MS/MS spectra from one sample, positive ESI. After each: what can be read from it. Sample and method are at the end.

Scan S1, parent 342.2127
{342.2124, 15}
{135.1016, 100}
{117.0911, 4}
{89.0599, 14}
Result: Tentative formulas, best first: C14H32NO8+ (score 0.74, explains 79%). If right, neutral C14H28O8, [M+NH4]+. Assuming C14H32NO8+: fragment formulas: 135.1016 C6H15O3+, 89.0599 C4H9O2+. It comes off at 53 s.

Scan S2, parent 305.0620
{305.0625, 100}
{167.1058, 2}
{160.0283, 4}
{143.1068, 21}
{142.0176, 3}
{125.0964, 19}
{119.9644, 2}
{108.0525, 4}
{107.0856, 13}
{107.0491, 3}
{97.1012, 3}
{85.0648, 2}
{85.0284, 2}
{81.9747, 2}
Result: Low-mass fragments fit 107.0856 C8H11+, 107.0491 C7H7O+, 97.1012 C7H13+, 85.0648 C5H9O+, 85.0284 C4H5O2+. It comes off at 55 s.

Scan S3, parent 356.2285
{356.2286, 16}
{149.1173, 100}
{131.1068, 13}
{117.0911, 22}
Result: Tentative formulas, best first: C15H34NO8+ (score 0.73, explains 75%). If right, neutral C15H30O8, [M+NH4]+. Assuming C15H34NO8+: fragments: 149.1173 C7H17O3+, 131.1068 C7H15O2+, 117.0911 C6H13O2+. It comes off at 81 s.

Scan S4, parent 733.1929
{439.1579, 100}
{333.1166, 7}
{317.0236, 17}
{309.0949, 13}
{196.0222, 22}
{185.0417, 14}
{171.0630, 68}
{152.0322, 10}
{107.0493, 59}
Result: Low-mass fragments fit 107.0493 C7H7O+. Tentative formulas, best first: C32H38NaO18+ (score 0.42, explains 95%). It comes off at 115 s.

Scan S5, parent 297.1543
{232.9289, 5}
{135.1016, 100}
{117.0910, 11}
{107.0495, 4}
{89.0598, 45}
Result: Tentative composition C12H25O8+. Estimated probability 0.63. It comes off at 53 s.
Peak formulas, by exact mass: 89.0598 = C4H9O2+ | 107.0495 = C7H7O+ (loss of C5H18O7) | 117.0910 = C6H13O2+ (loss of C6H12O6) | 135.1016 = C6H15O3+ (loss of C6H10O5)

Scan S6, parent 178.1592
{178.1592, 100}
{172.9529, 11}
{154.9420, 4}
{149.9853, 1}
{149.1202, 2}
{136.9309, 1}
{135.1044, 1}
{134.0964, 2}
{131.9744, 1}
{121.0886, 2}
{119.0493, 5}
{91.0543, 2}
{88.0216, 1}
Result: Tentative composition C12H20N+. The call may need more than this one scan. It comes off at 64 s.

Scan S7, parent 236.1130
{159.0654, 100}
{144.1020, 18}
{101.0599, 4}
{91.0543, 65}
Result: Tentatively triacetin, CC(=O)OCC(COC(C)=O)OC(C)=O (C9H14O6, [M+NH4]+). Estimated probability 0.63. It comes off at 93 s.
Chance of each structure for C9H14O6 [M+NH4]+: triacetin, CC(=O)OCC(COC(C)=O)OC(C)=O: 0.63 | 1,1-diacetyloxypropan-2-yl acetate, CC(=O)OC(C)C(OC(C)=O)OC(C)=O: 0.04 | none of these: 0.33
Peak formulas, by exact mass: 91.0543 = C7H7+ (loss of C2H11NO6) | 159.0654 = C7H11O4+ (loss of C2H7NO2)

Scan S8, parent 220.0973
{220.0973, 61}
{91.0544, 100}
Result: Ion formula C12H14NO3+; adduct and structure open. This scan alone may not settle the call. Estimated probability 0.90. It comes off at 82 s.
Peak formulas, by exact mass: 91.0544 = C7H7+ (loss of C5H7NO3) | 220.0973 = C12H14NO3+ precursor

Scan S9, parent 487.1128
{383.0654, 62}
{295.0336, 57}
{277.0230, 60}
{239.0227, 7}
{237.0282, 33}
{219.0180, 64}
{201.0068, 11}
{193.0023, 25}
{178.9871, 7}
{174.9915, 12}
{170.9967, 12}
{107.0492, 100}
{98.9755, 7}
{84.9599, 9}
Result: Low-mass fragments fit 107.0492 C7H7O+. Tentative formulas, best first: C18H23N4O10S+ (score 0.19, explains 94%). It comes off at 90 s.

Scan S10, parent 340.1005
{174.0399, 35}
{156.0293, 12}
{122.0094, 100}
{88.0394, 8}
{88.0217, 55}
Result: Low-mass fragments fit 88.0394 C3H6NO2+. Tentative formulas, best first: C11H22N3O5S2+ (score 0.31, explains 100%). It comes off at 114 s.

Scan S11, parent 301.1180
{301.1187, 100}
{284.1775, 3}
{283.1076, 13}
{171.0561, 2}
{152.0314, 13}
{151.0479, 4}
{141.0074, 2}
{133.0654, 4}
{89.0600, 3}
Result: Mass differences fit H2O to 283.1076. Low-mass fragments fit 89.0600 C4H9O2+. Commonly read as 89.0600 (polyethylene glycol unit), though other structures fit. It comes off at 89 s.

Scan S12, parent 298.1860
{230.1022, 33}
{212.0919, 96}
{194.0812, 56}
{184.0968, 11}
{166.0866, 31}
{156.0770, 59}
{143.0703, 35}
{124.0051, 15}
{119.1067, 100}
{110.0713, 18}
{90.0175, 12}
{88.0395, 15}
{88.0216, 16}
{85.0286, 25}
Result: Low-mass fragments fit 156.0770 C6H10N3O2+, 119.1067 C6H15O2+, 110.0713 C5H8N3+, 88.0395 C3H6NO2+, 85.0286 C4H5O2+. Commonly read as 110.0713 (histidine immonium), though other structures fit. It comes off at 117 s.

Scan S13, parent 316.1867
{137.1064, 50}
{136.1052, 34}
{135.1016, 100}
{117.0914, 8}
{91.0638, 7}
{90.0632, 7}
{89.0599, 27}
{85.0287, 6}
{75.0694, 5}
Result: Low-mass fragments fit 135.1016 C6H15O3+, 117.0914 C6H13O2+, 89.0599 C4H9O2+, 85.0287 C4H5O2+. Commonly read as 89.0599 (polyethylene glycol unit), though other structures fit. It comes off at 41 s.

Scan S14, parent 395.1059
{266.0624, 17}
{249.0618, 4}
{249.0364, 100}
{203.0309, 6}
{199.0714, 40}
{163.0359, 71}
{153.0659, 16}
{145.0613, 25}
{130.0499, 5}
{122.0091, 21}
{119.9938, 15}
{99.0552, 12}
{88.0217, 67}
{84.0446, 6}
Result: Mass differences fit C5H7NO3 to 266.0624. Low-mass fragments fit 153.0659 C7H9N2O2+, 145.0613 C5H9N2O3+, 99.0552 C4H7N2O+, 84.0446 C4H6NO+. Tentative formulas, best first: C13H23N4O6S2+ (score 0.20, explains 98%). It comes off at 76 s.

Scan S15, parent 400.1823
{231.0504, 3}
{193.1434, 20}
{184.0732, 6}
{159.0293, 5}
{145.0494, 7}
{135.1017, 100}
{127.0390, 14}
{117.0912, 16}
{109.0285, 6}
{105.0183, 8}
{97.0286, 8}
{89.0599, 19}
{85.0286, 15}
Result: Tentative formulas, best first: C15H30NO11+ (score 0.83, explains 97%). If right, neutral C15H26O11, [M+NH4]+. Assuming C15H30NO11+: fragment formulas: 193.1434 C9H21O4+, 159.0293 C6H7O5+, 145.0494 C6H9O4+, 135.1017 C6H15O3+, 127.0390 C6H7O3+, 117.0912 C6H13O2+, 109.0285 C6H5O2+, 105.0183 C3H5O4+, 97.0286 C5H5O2+, 89.0599 C4H9O2+, 85.0286 C4H5O2+. It comes off at 103 s.

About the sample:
Source: Cucumis melo
MS platform: Q Exactive
Preparation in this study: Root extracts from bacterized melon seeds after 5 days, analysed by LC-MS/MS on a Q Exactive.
This injection: setting: root position: extremo; treatment: uninoculated control; material: seed root; time: 5 days
Data set: Bacterized roots 3
